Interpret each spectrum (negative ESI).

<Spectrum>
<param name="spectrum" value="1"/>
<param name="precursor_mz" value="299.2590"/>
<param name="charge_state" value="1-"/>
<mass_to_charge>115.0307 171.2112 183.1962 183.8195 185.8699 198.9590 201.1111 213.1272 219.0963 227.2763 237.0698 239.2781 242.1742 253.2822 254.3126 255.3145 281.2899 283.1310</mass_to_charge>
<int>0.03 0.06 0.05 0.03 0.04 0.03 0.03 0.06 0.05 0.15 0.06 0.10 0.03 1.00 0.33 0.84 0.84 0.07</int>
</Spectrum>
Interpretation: Ion formula probably C18H35O3-. A better scan would help confirm this. Some main peaks are unassigned, so the spectrum may be mixed. Retention 101.8 min. CE 35.

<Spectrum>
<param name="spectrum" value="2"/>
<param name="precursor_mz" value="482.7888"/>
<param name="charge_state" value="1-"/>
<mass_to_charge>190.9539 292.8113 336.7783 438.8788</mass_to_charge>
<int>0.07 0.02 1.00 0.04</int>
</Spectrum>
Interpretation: Reads as inorganic or metal-containing ion. A better scan would help confirm this. Retention 105.2 min. CE 35.

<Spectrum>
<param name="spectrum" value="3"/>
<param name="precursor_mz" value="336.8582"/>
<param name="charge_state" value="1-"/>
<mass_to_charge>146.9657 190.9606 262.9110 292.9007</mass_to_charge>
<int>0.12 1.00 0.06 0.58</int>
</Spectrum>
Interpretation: Reads as inorganic or metal-containing ion. Retention 105.3 min. CE 35.

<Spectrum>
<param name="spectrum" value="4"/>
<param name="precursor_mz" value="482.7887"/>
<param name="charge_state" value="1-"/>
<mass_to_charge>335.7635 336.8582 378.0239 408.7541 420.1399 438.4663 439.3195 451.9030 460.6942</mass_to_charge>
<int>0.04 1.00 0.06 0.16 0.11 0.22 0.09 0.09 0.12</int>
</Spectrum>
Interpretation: Reads as inorganic or metal-containing ion. Retention 105.3 min. CE 35.

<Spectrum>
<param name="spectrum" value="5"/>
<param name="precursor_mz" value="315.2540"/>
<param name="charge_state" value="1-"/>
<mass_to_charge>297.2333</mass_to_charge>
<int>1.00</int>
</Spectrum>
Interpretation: Ion formula probably C18H35O4-. A better scan would help confirm this. Some main peaks are unassigned, so the spectrum may be mixed. Retention 102.2 min. CE 35.

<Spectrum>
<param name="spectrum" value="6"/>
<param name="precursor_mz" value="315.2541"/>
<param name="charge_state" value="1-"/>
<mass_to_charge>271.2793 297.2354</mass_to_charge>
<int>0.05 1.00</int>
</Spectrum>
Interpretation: Ion formula probably C18H35O4-. Some main peaks are unassigned, so the spectrum may be mixed. Retention 102.3 min. CE 35.

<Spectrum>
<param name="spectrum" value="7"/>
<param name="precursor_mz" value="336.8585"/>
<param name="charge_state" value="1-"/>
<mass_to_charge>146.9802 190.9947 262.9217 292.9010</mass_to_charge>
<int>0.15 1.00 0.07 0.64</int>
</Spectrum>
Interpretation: Reads as inorganic or metal-containing ion. Retention 105.2 min. CE 35.

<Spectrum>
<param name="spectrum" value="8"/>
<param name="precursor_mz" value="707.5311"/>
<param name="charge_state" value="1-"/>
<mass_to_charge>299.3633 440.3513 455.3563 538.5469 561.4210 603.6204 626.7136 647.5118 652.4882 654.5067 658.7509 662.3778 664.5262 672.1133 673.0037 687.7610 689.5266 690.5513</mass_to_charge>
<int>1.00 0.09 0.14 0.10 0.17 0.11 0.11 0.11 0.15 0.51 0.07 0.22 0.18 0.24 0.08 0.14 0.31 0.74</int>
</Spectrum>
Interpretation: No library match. No confident formula. Mass differences fit HNCO to 664.5262, C2H4O2 to 647.5118. Retention 102.9 min. CE 35.

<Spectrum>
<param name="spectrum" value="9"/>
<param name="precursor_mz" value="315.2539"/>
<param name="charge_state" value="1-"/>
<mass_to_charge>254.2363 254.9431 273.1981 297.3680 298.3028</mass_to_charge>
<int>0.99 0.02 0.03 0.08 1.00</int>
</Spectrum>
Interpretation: Ion formula probably C18H35O4-. Some main peaks are unassigned, so the spectrum may be mixed. Retention 102.1 min. CE 35.

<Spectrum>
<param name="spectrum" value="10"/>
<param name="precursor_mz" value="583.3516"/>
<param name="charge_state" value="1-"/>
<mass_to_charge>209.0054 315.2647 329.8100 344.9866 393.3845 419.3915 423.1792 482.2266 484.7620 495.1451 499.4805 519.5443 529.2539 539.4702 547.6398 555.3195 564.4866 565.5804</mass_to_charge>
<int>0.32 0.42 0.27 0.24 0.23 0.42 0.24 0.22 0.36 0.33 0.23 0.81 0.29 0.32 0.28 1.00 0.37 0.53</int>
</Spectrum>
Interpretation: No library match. No confident formula. Mass differences fit C2H4 to 555.3195. Retention 103.7 min. CE 35.

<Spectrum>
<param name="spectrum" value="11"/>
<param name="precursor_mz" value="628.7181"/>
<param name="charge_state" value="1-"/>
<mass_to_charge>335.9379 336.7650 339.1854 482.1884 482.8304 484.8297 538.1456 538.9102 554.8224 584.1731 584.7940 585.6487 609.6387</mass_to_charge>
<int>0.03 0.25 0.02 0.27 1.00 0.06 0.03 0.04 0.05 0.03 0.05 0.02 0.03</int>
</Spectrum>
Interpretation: Reads as inorganic or metal-containing ion. Retention 105.3 min. CE 35.

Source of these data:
Listed for the study as a whole: Petroselinum crispum, blank sample
MS platform: LTQ-FT (Thermo Fisher Scientific)
Run details: cultivar: Paramount; treatment: cultivation shelf grown, 15N labeled; tissue: root
Dataset: LC-MS analysis of parsley
Accession: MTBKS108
